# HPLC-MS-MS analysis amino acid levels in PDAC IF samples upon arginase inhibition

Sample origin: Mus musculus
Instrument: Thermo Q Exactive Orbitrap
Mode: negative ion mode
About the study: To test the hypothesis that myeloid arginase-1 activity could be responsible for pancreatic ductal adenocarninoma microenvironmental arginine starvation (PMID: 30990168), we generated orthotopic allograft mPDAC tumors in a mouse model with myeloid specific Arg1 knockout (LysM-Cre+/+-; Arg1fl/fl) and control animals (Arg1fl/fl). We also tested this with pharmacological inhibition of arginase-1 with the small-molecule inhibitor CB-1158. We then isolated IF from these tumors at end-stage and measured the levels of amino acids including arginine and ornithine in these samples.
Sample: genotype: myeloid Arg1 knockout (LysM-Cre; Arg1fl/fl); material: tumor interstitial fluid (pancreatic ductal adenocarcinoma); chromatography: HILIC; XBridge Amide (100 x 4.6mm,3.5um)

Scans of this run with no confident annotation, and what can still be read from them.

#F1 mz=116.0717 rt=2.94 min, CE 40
25-100%	116.0718 [precursor]
5-25%	99.9255
0-5%	53.0698,59.0136 [C2H3O2- (C3H7N lost)],72.0459 [C3H6NO- (C2H4O lost)],73.0296 [C3H5O2- (C2H5N lost)],74.0248 [C2H4NO2- (C3H6 lost)],98.0247
Annotation: Ion formula C5H10NO2-; adduct and structure open. Class: Carboxylic acids and derivatives. Confidence 1.00.

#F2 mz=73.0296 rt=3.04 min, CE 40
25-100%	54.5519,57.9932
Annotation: Ion formula C3H5O2-; adduct and structure open. Possibly formed in the source. Much of the strong signal is not assigned to this ion.

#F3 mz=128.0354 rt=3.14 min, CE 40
25-100%	128.0355 [precursor]
0-5%	55.0105,82.0301 [C4H4NO- (CH2O2 lost)]
Annotation: Ion formula C5H6NO3-; adduct and structure open. This scan alone may not settle the call. Confidence 0.98.

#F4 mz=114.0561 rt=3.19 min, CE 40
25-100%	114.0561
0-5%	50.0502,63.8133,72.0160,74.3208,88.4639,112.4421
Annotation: Ion formula C5H8NO2-; adduct and structure open. This scan alone may not settle the call.

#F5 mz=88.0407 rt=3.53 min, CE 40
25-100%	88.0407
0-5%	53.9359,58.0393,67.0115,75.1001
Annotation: Tentative composition C3H6NO2-. Possibly formed in the source.

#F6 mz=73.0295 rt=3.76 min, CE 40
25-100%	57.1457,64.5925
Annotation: Tentative composition C3H5O2-. Possibly formed in the source. Much of the strong signal is not assigned to this ion.

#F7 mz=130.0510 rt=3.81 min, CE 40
25-100%	88.0408 [C3H6NO2- (C2H2O lost)]
5-25%	84.0823
Annotation: Ion formula C5H8NO3-; adduct and structure open. Class: Carboxylic acids and derivatives. Confidence 0.99. The spectrum may be mixed.

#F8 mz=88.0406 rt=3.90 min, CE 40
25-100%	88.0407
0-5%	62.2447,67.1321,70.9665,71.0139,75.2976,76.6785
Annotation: Tentative composition C3H6NO2-. Possibly formed in the source.

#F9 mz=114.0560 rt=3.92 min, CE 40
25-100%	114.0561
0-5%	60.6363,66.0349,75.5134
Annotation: Ion formula C5H8NO2-; adduct and structure open. This scan alone may not settle the call.

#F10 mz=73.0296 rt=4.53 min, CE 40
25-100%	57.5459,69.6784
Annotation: Tentative composition C3H5O2-. Possibly formed in the source. Much of the strong signal is not assigned to this ion.

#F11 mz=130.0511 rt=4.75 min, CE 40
25-100%	88.0408 [C3H6NO2- (C2H2O lost)],100.9333,115.9207
5-25%	86.0614 [C4H8NO- (CO2 lost)],123.9716,130.0507 [precursor]
Annotation: Ion formula C5H8NO3-; adduct and structure open. This scan alone may not settle the call. Confidence 0.98. The spectrum may be mixed.

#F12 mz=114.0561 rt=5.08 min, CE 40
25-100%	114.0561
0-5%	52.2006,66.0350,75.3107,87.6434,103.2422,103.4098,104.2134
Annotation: Ion formula C5H8NO2-; adduct and structure open. This scan alone may not settle the call.

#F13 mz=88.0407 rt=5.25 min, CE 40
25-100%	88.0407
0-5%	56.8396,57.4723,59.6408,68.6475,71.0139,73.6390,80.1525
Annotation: Tentative composition C3H6NO2-. Possibly formed in the source.

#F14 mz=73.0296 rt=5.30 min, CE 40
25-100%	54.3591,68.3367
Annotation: Tentative composition C3H5O2-. Possibly formed in the source. Much of the strong signal is not assigned to this ion.

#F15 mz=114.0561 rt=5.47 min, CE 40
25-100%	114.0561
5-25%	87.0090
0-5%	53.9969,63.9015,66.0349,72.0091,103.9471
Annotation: Tentative composition C5H8NO2-.

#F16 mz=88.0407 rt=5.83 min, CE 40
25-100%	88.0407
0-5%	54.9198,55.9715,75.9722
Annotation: Tentative composition C3H6NO2-. Possibly formed in the source.

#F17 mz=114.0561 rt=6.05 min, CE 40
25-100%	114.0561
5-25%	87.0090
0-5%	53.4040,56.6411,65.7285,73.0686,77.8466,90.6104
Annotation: Ion formula C5H8NO2-; adduct and structure open. This scan alone may not settle the call.

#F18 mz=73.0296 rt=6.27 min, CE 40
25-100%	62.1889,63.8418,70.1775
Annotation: Ion formula C3H5O2-; adduct and structure open. Possibly formed in the source. Much of the strong signal is not assigned to this ion.

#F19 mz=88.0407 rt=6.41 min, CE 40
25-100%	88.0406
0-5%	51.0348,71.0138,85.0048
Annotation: Tentative composition C3H6NO2-.

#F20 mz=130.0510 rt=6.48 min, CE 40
25-100%	59.0137 [C2H3O2- (C3H5NO lost)],88.0408 [C3H6NO2- (C2H2O lost)],130.0511 [precursor]
Annotation: Tentative composition C5H8NO3-. This scan alone may not settle the call. Confidence 0.89. The spectrum may be mixed.

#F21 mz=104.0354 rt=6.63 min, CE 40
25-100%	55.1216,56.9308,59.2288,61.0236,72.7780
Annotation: Tentative composition C3H6NO3-. This scan alone may not settle the call. Much of the strong signal is not assigned to this ion.

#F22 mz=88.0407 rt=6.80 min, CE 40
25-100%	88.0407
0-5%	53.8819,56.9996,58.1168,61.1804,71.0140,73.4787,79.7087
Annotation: Ion formula C3H6NO2-; adduct and structure open.

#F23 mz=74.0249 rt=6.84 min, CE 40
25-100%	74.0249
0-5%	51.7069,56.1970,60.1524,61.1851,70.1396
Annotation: Ion formula C2H4NO2-; adduct and structure open. Possibly formed in the source.

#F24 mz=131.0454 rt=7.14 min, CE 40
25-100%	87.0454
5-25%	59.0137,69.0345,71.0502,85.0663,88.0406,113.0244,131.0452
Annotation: Fragments with one fitting formula: 88.0406 C3H6NO2-, 87.0454 C4H7O2-, 59.0137 C2H3O2-. The spectrum may be mixed.

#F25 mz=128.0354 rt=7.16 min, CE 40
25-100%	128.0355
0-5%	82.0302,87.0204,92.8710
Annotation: Tentative composition C5H6NO3-.

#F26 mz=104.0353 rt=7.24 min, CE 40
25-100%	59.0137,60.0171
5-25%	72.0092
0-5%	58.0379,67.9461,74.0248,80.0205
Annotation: Precursor loses CH3NO to 59.0137. Fragments with one fitting formula: 72.0092 C2H2NO2-, 59.0137 C2H3O2-. The spectrum may be mixed.

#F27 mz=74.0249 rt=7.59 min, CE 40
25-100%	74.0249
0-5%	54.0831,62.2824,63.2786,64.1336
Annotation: Ion formula C2H4NO2-; adduct and structure open. Possibly formed in the source.

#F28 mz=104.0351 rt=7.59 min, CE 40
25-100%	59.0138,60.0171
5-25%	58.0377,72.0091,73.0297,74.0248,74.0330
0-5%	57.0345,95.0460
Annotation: Precursor loses CH3NO to 59.0138. Fragments with one fitting formula: 74.0248 C2H4NO2-, 73.0297 C3H5O2-, 72.0091 C2H2NO2-, 59.0138 C2H3O2-. The spectrum may be mixed.

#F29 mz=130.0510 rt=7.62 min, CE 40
25-100%	58.0296 [C2H4NO- (C3H4O2 lost)],88.0406 [C3H6NO2- (C2H2O lost)]
Annotation: Ion formula C5H8NO3-; adduct and structure open. Class: Carboxylic acids and derivatives. Confidence 1.00. The spectrum may be mixed.
